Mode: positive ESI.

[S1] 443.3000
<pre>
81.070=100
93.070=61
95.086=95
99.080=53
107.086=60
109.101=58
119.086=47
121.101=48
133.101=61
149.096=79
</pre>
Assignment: Fragments with one fitting formula: 119.086 C9H11+, 109.101 C8H13+, 107.086 C8H11+, 95.086 C7H11+, 93.070 C7H9+, 81.070 C6H9+. Elutes at 4.4 min.

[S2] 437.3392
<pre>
70.066=100 [C4H8N+]
81.070=46 [C6H9+]
95.086=36 [C7H11+]
112.076=78 [C6H10NO+]
115.087=40 [C5H11N2O+]
128.107=75 [C7H14NO+]
145.134=61 [C7H17N2O+]
171.113=44 [C8H15N2O2+]
257.190=53
419.328=57 [C25H43N2O3+ (loss of H2O)]
</pre>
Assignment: C25H45N2O4+; most likely C25H44N2O4 as [M+H]+. No structure assigned. Elutes at 4.4 min.

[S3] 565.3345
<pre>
122.096=10 [C8H12N+]
126.091=3
150.091=5 [C9H12NO+]
180.102=100 [C10H14NO2+]
181.105=3
247.181=4
261.160=14 [C15H21N2O2+]
291.170=10 [C16H23N2O3+]
305.185=6 [C17H25N2O3+]
</pre>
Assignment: Tentative composition C32H45N4O5+. A better scan would help confirm this. Elutes at 4.4 min.

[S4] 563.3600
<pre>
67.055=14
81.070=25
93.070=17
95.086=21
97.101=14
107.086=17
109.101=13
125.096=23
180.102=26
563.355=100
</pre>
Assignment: Tentative formulas, best first: C33H47N4O4+ (100% of fragment height). Fragments with one fitting formula: 109.101 C8H13+, 107.086 C8H11+, 97.101 C7H13+, 95.086 C7H11+, 93.070 C7H9+, 81.070 C6H9+, 67.055 C5H7+. Elutes at 4.7 min.

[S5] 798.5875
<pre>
145.101=12 [C11H13+]
309.257=62 [C23H33+]
310.261=5
319.242=5 [C24H31+]
337.253=18 [C24H33O+]
355.264=54 [C24H35O2+]
373.274=80 [C24H37O3+]
374.277=6
391.285=100 [C24H39O4+]
392.288=6
</pre>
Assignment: Likely 12-Ketolithocholic acid, CC(CCC(=O)O)C1CCC2C3CCC4CC(O)CCC4(C)C3CC(=O)C12C or a close isomer (C24H38O4, [2M+NH4]+). Class: Steroids and steroid derivatives. This ion alone may not settle the call. Elutes at 4.8 min.

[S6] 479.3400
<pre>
69.070=61 [C5H9+]
81.070=100 [C6H9+]
85.065=47 [C5H9O+]
93.070=53 [C7H9+]
95.086=70 [C7H11+]
99.080=60 [C6H11O+]
109.101=53 [C8H13+]
119.086=53 [C9H11+]
133.101=56
149.096=60 [C10H13O+]
</pre>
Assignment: C28H47O6+; most likely C28H46O6 as [M+H]+. No structure assigned. Elutes at 4.4 min.

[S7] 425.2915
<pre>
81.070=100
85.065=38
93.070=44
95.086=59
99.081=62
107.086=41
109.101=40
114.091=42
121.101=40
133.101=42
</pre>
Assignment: Tentative formulas, best first: C25H37N4O2+ (100% of fragment height). Fragments with one fitting formula: 109.101 C8H13+, 107.086 C8H11+, 95.086 C7H11+, 93.070 C7H9+, 81.070 C6H9+. Elutes at 4.6 min.

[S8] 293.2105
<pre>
93.070=13 [C7H9+]
95.086=29 [C7H11+ (loss of C11H18O3)]
108.081=27
109.101=14 [C8H13+ (loss of C10H16O3)]
119.086=12 [C9H11+ (loss of C9H18O3)]
150.091=13
151.112=33 [C10H15O+ (loss of C8H14O2)]
168.102=100
275.201=24 [C18H27O2+ (loss of H2O)]
293.211=22 [C18H29O3+ (precursor)]
</pre>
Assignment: The ion is C18H29O3+. Elutes at 4.6 min.

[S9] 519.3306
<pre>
69.070=9 [C5H9+]
81.070=19 [C6H9+]
93.070=11 [C7H9+]
95.086=18 [C7H11+]
107.086=10 [C8H11+]
109.101=11 [C8H13+]
119.086=10 [C9H11+]
121.101=11
145.101=9 [C11H13+]
519.329=100 [C28H48NaO7+ (precursor)]
</pre>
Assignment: Tentative composition C28H48NaO7+. A better scan would help confirm this. Elutes at 4.8 min.

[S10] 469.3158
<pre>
81.070=100 [C6H9+]
93.070=70 [C7H9+]
95.086=100 [C7H11+]
99.081=55 [C6H11O+]
107.086=57 [C8H11+]
119.086=47 [C9H11+]
121.101=49
133.101=53
135.117=66 [C10H15+]
180.102=62
</pre>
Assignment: Tentative composition C26H45O7+. This ion alone may not settle the call. Elutes at 4.6 min.

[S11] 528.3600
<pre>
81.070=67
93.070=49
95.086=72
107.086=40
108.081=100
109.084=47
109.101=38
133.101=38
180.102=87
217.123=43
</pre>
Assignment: Tentative formulas, best first: C32H51NO3P+ (91% of fragment height). Fragments with one fitting formula: 109.101 C8H13+, 108.081 C7H10N+, 107.086 C8H11+, 95.086 C7H11+, 93.070 C7H9+, 81.070 C6H9+. Elutes at 4.6 min.

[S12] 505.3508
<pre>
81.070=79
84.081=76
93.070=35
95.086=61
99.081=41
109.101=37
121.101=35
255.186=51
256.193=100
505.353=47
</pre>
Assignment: Fragments with one fitting formula: 109.101 C8H13+, 95.086 C7H11+, 93.070 C7H9+, 84.081 C5H10N+, 81.070 C6H9+. Elutes at 4.4 min.

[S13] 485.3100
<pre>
81.070=100 [C6H9+]
93.070=68 [C7H9+]
95.086=89 [C7H11+]
107.086=70 [C8H11+]
119.086=61 [C9H11+]
121.101=61
133.101=61
150.037=97
180.102=59
359.197=98
</pre>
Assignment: C26H45O8+; most likely C26H44O8 as [M+H]+. No structure assigned. Elutes at 4.4 min.

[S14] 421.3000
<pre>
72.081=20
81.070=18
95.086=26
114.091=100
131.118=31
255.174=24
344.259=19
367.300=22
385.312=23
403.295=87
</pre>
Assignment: Fragments with one fitting formula: 95.086 C7H11+, 81.070 C6H9+, 72.081 C4H10N+. Elutes at 4.5 min.

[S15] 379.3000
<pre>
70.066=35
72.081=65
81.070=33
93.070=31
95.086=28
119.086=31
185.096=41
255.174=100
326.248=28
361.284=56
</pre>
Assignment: Fragments with one fitting formula: 119.086 C9H11+, 95.086 C7H11+, 93.070 C7H9+, 81.070 C6H9+, 72.081 C4H10N+, 70.066 C4H8N+. Elutes at 4.6 min.

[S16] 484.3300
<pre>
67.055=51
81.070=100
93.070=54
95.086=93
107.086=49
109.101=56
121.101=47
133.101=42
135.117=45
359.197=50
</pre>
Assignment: Fragments with one fitting formula: 135.117 C10H15+, 109.101 C8H13+, 107.086 C8H11+, 95.086 C7H11+, 93.070 C7H9+, 81.070 C6H9+, 67.055 C5H7+. Elutes at 4.7 min.

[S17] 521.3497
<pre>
69.070=88 [C5H9+]
81.070=58 [C6H9+]
93.070=49 [C7H9+]
95.086=49 [C7H11+]
139.112=57 [C9H15O+]
171.117=75 [C13H15+]
189.127=42 [C13H17O+]
217.123=100 [C14H17O2+]
235.132=56 [C14H19O3+]
521.348=50 [C30H49O7+ (precursor)]
</pre>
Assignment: The ion is C30H49O7+. A better scan would help confirm this. Elutes at 4.6 min.

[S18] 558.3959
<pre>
67.055=64 [C5H7+]
69.070=61 [C5H9+]
81.070=98 [C6H9+]
93.070=64 [C7H9+]
95.086=100 [C7H11+]
107.086=69 [C8H11+]
109.101=67 [C8H13+]
121.101=62
125.096=84 [C8H13O+]
133.101=61
</pre>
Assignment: Tentative composition C30H56NO8+. This ion alone may not settle the call. Elutes at 4.8 min.

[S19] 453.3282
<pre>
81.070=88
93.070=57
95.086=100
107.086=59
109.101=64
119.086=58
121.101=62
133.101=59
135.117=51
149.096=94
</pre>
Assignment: Fragments with one fitting formula: 135.117 C10H15+, 119.086 C9H11+, 109.101 C8H13+, 107.086 C8H11+, 95.086 C7H11+, 93.070 C7H9+, 81.070 C6H9+. Elutes at 4.7 min.

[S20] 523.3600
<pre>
67.055=45 [C5H7+]
69.070=57 [C5H9+]
81.070=100 [C6H9+]
93.070=57 [C7H9+]
95.086=87 [C7H11+]
99.081=53 [C6H11O+]
107.086=52 [C8H11+]
109.101=49 [C8H13+]
121.101=49
133.101=46
</pre>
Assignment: Tentative composition C30H51O7+. This ion alone may not settle the call. Elutes at 4.8 min.

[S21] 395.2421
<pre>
81.070=90 [C6H9+]
93.070=64 [C7H9+]
95.086=88 [C7H11+]
107.086=71 [C8H11+]
109.101=65 [C8H13+]
121.101=61
133.101=62
323.201=54
341.211=88
359.222=100
</pre>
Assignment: C20H36NaO6+; most likely C20H36O6 as [M+Na]+. No structure assigned. A better scan would help confirm this. Elutes at 4.7 min.

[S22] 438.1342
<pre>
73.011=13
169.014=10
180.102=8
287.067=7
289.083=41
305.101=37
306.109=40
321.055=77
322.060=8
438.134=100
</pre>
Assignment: Tentative formulas, best first: C19H24N3O7S+ (96% of fragment height). Elutes at 4.7 min.

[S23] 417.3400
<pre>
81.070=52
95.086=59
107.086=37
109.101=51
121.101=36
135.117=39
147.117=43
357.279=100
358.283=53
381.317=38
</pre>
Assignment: Fragments with one fitting formula: 147.117 C11H15+, 135.117 C10H15+, 109.101 C8H13+, 107.086 C8H11+, 95.086 C7H11+, 81.070 C6H9+. Elutes at 4.6 min.

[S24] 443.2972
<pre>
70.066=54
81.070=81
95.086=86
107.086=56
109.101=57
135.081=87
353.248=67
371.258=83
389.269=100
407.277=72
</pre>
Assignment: Losses from the precursor: 2 H2O to 407.277. Fragments with one fitting formula: 109.101 C8H13+, 107.086 C8H11+, 95.086 C7H11+, 81.070 C6H9+, 70.066 C4H8N+. Elutes at 4.8 min.

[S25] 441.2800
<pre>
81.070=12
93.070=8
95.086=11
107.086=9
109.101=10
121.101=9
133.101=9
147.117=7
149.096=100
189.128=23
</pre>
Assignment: Tentative formulas, best first: C31H37O2+ (92% of fragment height); C22H42NaO7+ (100% of fragment height). Fragments with one fitting formula: 147.117 C11H15+, 109.101 C8H13+, 107.086 C8H11+, 95.086 C7H11+, 93.070 C7H9+, 81.070 C6H9+. Elutes at 4.8 min.

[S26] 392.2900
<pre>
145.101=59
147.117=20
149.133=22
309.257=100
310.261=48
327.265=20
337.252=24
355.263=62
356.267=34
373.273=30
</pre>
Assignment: Likely 12-Ketolithocholic acid, CC(CCC(=O)O)C1CCC2C3CCC4CC(O)CCC4(C)C3CC(=O)C12C or a close isomer (C24H38O4, [M+H]+). Class: Steroids and steroid derivatives. What was isolated is the M+1 isotope of that ion. Elutes at 4.8 min.

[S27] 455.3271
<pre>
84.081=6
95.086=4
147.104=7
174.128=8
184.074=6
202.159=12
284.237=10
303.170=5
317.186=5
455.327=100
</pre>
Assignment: Tentative formulas, best first: C28H43N2O3+ (94% of fragment height). Fragments with one fitting formula: 174.128 C12H16N+, 95.086 C7H11+, 84.081 C5H10N+. Elutes at 4.5 min.

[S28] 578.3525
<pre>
83.086=79 [C6H11+]
97.101=73 [C7H13+]
125.096=100 [C8H13O+]
175.097=47 [C8H15O4+]
189.112=92 [C9H17O4+]
213.112=54 [C11H17O4+]
227.128=97 [C12H19O4+]
282.170=49 [C15H24NO4+]
355.212=45 [C19H31O6+]
373.222=49 [C19H33O7+]
</pre>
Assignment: Tentative composition C28H52NO11+. Elutes at 4.7 min.

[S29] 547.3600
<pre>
81.070=45 [C6H9+]
95.086=38 [C7H11+]
97.101=43 [C7H13+]
125.096=62 [C8H13O+]
136.112=51
180.102=32
189.112=39 [C9H17O4+]
255.150=45
259.181=32
547.361=100 [C30H52NaO7+ (precursor)]
</pre>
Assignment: Tentative composition C30H52NaO7+. This ion alone may not settle the call. Elutes at 4.7 min.

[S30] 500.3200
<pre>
81.070=100 [C6H9+]
93.070=62 [C7H9+]
95.086=77 [C7H11+]
107.086=51 [C8H11+]
109.101=56 [C8H13+]
121.101=48
145.101=49 [C11H13+]
180.102=64 [C10H14NO2+]
191.107=68 [C12H15O2+]
209.117=53 [C12H17O3+]
</pre>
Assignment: Tentative composition C26H46NO8+. Elutes at 4.5 min.

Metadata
Species: Homo sapiens
MS platform: Q Exactive
Study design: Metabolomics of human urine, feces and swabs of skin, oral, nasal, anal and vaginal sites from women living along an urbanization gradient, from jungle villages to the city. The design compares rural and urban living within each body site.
Method: C18 positive ESI, Q Exactive
Clinical group: healthy
Material: feces
Extract: ethanol-water (9:1)
Project: Amerindians UrbanizationGradient
Accession: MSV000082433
